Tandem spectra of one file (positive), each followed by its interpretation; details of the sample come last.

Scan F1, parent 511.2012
86.937 2
106.913 2
138.054 10 C7H8NO2+
180.063 25 C7H11NNaO3+
204.085 3
239.100 29 C9H16N2NaO4+
267.095 100 C10H16N2NaO5+
284.287 2
-> Best ion formula, uncertain: C20H32N4NaO10+. (p = 0.56). Elutes at 291 s.

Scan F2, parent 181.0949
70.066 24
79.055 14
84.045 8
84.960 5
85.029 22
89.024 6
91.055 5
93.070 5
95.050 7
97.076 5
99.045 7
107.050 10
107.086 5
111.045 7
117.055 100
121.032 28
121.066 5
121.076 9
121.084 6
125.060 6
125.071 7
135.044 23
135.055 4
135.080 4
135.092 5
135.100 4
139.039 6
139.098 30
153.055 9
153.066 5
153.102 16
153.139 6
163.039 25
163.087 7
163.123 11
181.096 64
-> Small ions: 139.098 C6H11N4+, 125.071 C6H9N2O+, 99.045 C5H7O2+, 97.076 C5H9N2+, 85.029 C4H5O2+, 84.045 C4H6NO+. Elutes at 295 s.

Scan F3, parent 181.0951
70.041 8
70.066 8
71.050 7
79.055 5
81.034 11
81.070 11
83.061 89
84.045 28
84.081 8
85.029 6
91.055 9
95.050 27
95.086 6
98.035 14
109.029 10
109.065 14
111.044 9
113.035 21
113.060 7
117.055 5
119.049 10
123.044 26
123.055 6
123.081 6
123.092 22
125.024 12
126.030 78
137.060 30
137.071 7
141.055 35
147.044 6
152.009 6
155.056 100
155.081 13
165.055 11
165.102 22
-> Best ion formula, uncertain: C7H14N2NaO2+. This ion alone may not settle the call. Much of the strong signal is not assigned to this ion. Elutes at 298 s.

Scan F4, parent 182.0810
70.066 3
81.034 2
82.066 4 C5H8N+
83.061 4
83.086 3
84.045 37 C4H6NO+ (C5H6O2 lost)
86.060 4
88.040 3
92.050 3
96.045 11 C5H6NO+ (C4H6O2 lost)
98.060 3
100.040 2
107.086 2
108.045 3
110.060 9 C6H8NO+ (C3H4O2 lost)
112.076 6 C6H10NO+ (C3H2O2 lost)
114.055 100 C5H8NO2+ (C4H4O lost)
119.034 2
120.045 3
124.039 13 C6H6NO2+ (C3H6O lost)
124.076 5 C7H10NO+ (C2H2O2 lost)
124.112 7
125.023 6 C6H5O3+ (C3H7N lost)
126.055 8 C6H8NO2+ (C3H4O lost)
128.071 4 C6H10NO2+ (C3H2O lost)
130.050 3
138.055 43 C7H8NO2+ (C2H4O lost)
138.091 6 C8H12NO+ (CO2 lost)
138.128 4
140.071 3
142.050 81 C6H8NO3+ (C3H4 lost)
142.086 3
142.123 3
156.066 63 C7H10NO3+ (C2H2 lost)
166.050 24 C8H8NO3+ (CH4 lost)
166.086 7
-> Best ion formula, uncertain: C9H12NO3+. (p = 0.79). Elutes at 308 s.

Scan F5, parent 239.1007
70.066 24 C4H8N+
72.082 32 C4H10N+
81.034 17 C5H5O+
84.045 68 C4H6NO+
87.045 21 C4H7O2+
88.048 13
97.029 38 C5H5O2+
98.060 11 C5H8NO+
101.060 23 C5H9O2+
110.060 22 C6H8NO+
111.044 15 C6H7O2+
114.055 40 C5H8NO2+
118.962 32
123.044 16 C7H7O2+
128.070 12 C6H10NO2+
134.060 18 C8H8NO+
135.011 26
136.015 19
138.055 24 C7H8NO2+
142.048 11 C4H9NNaO3+ (C5H7NO lost)
144.065 23 C6H10NO3+ (C3H6NNaO lost)
148.037 74 C6H7NNaO2+ (C3H9NO2 lost)
148.076 11 C9H10NO+ (H6NNaO3 lost)
152.071 28 C8H10NO2+ (CH6NNaO2 lost)
159.065 14 C7H11O4+ (C2H5N2Na lost)
162.054 16
164.034 15
166.086 13 C9H12NO2+ (H4NNaO2 lost)
176.070 11
180.065 51 C9H10NO3+ (H6NNaO lost)
180.101 12
194.081 47
194.130 29
212.055 13
212.092 100
222.075 36
-> Ion C9H16N2NaO4+, likely [M+Na]+ of C9H16N2O4; structure open. This ion alone may not settle the call. (p = 0.79). Elutes at 309 s.

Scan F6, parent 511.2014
72.081 2
112.038 1
138.054 4
163.085 4
167.079 2
180.063 29 C7H11NNaO3+
239.100 35 C9H16N2NaO4+
267.095 100 C10H16N2NaO5+
483.345 1
-> Best ion formula, uncertain: C20H32N4NaO10+. (p = 0.56). Elutes at 316 s.

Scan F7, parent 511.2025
72.082 1
134.058 2
138.054 3
163.084 3
180.063 30 C7H11NNaO3+
205.095 1
239.100 36 C9H16N2NaO4+
267.095 100 C10H16N2NaO5+
-> Best ion formula, uncertain: C20H32N4NaO10+. (p = 0.56). Elutes at 316 s.

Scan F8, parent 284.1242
70.066 100 C4H8N+
71.050 5 C4H7O+
72.081 2
76.040 11 C2H6NO2+
83.050 1
84.045 32 C4H6NO+
84.081 2
86.097 1
119.049 2
121.064 1
124.040 2
129.055 2
130.065 2
136.076 3
137.060 3
138.055 2
153.139 1
173.092 8 C7H13N2O3+
178.086 1
179.070 2
181.097 69 C9H13N2O2+
206.080 1
209.092 75 C10H13N2O3+ (C2H5NO2 lost)
224.106 1
224.127 5
234.076 2
240.084 2
252.084 1
266.104 1
266.138 1
-> Ion C12H18N3O5+, likely [M+H]+ of C12H17N3O5; structure open. (p = 0.89). Elutes at 318 s.
Possible structures for C12H17N3O5 [M+H]+ (probability): O=C(O)CNC(=O)C1CCCN1C(=O)C1CCC(=O)N1 (in silico) (0.16) | O=C1CCC(C(=O)NCC(=O)N2CCCC2C(=O)O)N1 (0.06) | none of these (0.78)

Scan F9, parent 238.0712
70.066 84 C4H8N+
80.050 10 C5H6N+
81.034 7 C5H5O+
84.045 19 C4H6NO+
98.061 31 C5H8NO+
102.055 10 C4H8NO2+
106.066 19 C7H8N+
108.081 14 C7H10N+
109.029 10 C6H5O2+
112.076 18
113.071 8
114.055 8 C5H8NO2+
119.016 23
120.081 7 C8H10N+
125.071 16
126.055 11 C6H8NO2+
135.044 7 C8H7O2+
136.076 41 C8H10NO+
142.050 9 C6H8NO3+ (C5H4O2 lost)
146.060 10 C9H8NO+ (C2H4O4 lost)
147.064 12
153.016 15
156.066 20 C7H10NO3+ (C4H2O2 lost)
164.071 56 C9H10NO2+ (C2H2O3 lost)
167.118 45
174.076 28
176.107 13
178.084 11
178.100 11
182.081 39 C9H12NO3+ (C2O2 lost)
192.066 100 C10H10NO3+ (CH2O2 lost)
192.100 11
195.113 49
220.096 12
220.109 15
238.070 79 precursor
-> Best ion formula, uncertain: C11H12NO5+. (p = 0.89). Elutes at 320 s.
Possible structures for C11H11NO5 [M+H]+ (probability): O=C(CN1C(=O)CCC1C(=O)O)c1ccco1 (0.29) | 2-[N-(carboxymethyl)-4-formylanilino]acetic acid, O=Cc1ccc(N(CC(=O)O)CC(=O)O)cc1 (0.05) | none of these (0.66)

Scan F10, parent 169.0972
70.066 100 C4H8N+ (C4H5NO2 lost)
71.069 29
72.045 7 C3H6NO+ (C5H7NO lost)
72.072 10
72.081 9 C4H10N+ (C4H3NO2 lost)
79.055 5 C6H7+ (C2H6N2O2 lost)
81.034 3
82.066 6 C5H8N+ (C3H5NO2 lost)
83.050 7 C5H7O+ (C3H6N2O lost)
84.045 5 C4H6NO+ (C4H7NO lost)
86.097 4 C5H12N+ (C3HNO2 lost)
96.081 4
97.029 3
97.065 7 C6H9O+ (C2H4N2O lost)
97.076 3
98.061 13 C5H8NO+ (C3H5NO lost)
98.097 4
99.056 6 C4H7N2O+ (C4H6O lost)
99.064 9
100.040 6 C4H6NO2+ (C4H7N lost)
100.065 9
100.076 8 C5H10NO+ (C3H3NO lost)
111.044 12 C6H7O2+ (C2H6N2 lost)
114.055 5 C5H8NO2+ (C3H5N lost)
115.087 94 C5H11N2O+ (C3H2O lost)
125.060 7 C7H9O2+ (CH4N2 lost)
125.071 12 C6H9N2O+ (C2H4O lost)
125.079 3
125.107 6 C7H13N2+ (CO2 lost)
126.091 3
129.103 3
141.102 3
143.108 5
153.054 5
153.066 4
153.102 7
-> Ion C8H13N2O2+, likely [M+H]+ of C8H12N2O2; structure open. (p = 0.77). Elutes at 322 s.
Possible structures for C8H12N2O2 [M+H]+ (probability): Cyclo(-Ala-Pro), CC1N=C(O)C2CCCN2C1=O (0.08) | N-prop-2-enoylpyrrolidine-2-carboxamide, C=CC(=O)NC(=O)C1CCCN1 (0.07) | none of these (0.85)

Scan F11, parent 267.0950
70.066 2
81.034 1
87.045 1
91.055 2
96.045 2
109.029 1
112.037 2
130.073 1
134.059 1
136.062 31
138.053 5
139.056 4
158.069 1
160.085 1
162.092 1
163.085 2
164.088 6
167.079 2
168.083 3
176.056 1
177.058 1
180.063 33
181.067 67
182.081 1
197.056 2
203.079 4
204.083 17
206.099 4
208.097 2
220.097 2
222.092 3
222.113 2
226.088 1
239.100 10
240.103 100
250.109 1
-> The ion is C10H16N2NaO5+. This ion alone may not settle the call. Much of the strong signal is not assigned to this ion. Elutes at 331 s.

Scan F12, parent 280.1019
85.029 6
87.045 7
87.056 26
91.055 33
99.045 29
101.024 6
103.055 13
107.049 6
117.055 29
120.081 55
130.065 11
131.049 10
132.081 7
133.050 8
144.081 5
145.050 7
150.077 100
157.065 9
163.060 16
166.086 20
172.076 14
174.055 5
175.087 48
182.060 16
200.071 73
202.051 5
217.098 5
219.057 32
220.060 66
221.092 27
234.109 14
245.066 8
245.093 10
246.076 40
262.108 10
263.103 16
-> Small ions: 163.060 C6H11O5+, 150.077 C6H8N5+, 145.050 C6H9O4+, 132.081 C9H10N+, 130.065 C9H8N+, 120.081 C8H10N+, 117.055 C5H9O3+, 107.049 C7H7O+, 103.055 C8H7+, 99.045 C5H7O2+, 91.055 C7H7+, 87.056 C3H7N2O+, 87.045 C4H7O2+. Elutes at 333 s.

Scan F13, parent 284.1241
70.066 100 C4H8N+
71.050 2
76.040 11 C2H6NO2+
81.034 2
84.045 32 C4H6NO+
84.081 2
130.065 1
136.076 2
137.060 1
138.055 4 C7H8NO2+
150.077 5
151.081 1
153.138 1
156.029 2
173.092 7 C7H13N2O3+
178.086 1
181.097 72 C9H13N2O2+
206.081 1
209.092 77 C10H13N2O3+ (C2H5NO2 lost)
224.128 1
252.085 1
266.104 2
-> Ion C12H18N3O5+, likely [M+H]+ of C12H17N3O5; structure open. (p = 0.90). Elutes at 335 s.
Possible structures for C12H17N3O5 [M+H]+ (probability): O=C(O)CNC(=O)C1CCCN1C(=O)C1CCC(=O)N1 (in silico) (0.16) | O=C1CCC(C(=O)NCC(=O)N2CCCC2C(=O)O)N1 (0.06) | none of these (0.78)

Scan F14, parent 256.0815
70.066 22 C4H8N+
72.045 18 C3H6NO+
83.050 10 C5H7O+
84.045 100 C4H6NO+
85.029 8 C4H5O2+
86.097 9
91.055 9 C7H7+
96.045 13 C5H6NO+
97.029 24 C5H5O2+
98.061 13 C5H8NO+
104.017 12
111.044 9 C6H7O2+
114.055 48 C5H8NO2+
115.039 8 C5H7O3+
115.059 11
116.071 8 C5H10NO2+
126.055 11 C6H8NO2+
128.071 18 C6H10NO2+
129.055 17 C6H9O3+
130.050 19 C5H8NO3+
136.076 10 C8H10NO+
138.055 48 C7H8NO2+
143.016 14
144.066 40 C6H10NO3+
152.071 13 C8H10NO2+
164.071 15 C9H10NO2+ (C2H4O4 lost)
178.053 10
180.065 22 C9H10NO3+ (C2H4O3 lost)
192.066 12 C10H10NO3+ (CH2O2 + H2O lost)
194.081 20 C10H12NO3+ (CH2O3 lost)
198.076 9 C9H12NO4+ (C2H2O2 lost)
212.092 11 C10H14NO4+ (CO2 lost)
222.076 9
228.103 23
240.048 12
240.087 26
-> The ion is C11H14NO6+. A better scan would help confirm this. (p = 0.97). Elutes at 346 s.

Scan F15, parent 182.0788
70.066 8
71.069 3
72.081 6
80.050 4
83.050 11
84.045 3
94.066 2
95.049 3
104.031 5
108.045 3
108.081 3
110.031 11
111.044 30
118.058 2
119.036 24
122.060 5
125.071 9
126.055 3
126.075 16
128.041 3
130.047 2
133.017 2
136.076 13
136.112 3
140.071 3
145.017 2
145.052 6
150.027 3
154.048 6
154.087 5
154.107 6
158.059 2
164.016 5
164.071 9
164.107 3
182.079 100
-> The ion is C7H13NNaO3+. This ion alone may not settle the call. Elutes at 347 s.

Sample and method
Species named by the depositors: Streptomyces
Acquired on: Q Exactive
Extract: methanol
Genotype: wild type
Project: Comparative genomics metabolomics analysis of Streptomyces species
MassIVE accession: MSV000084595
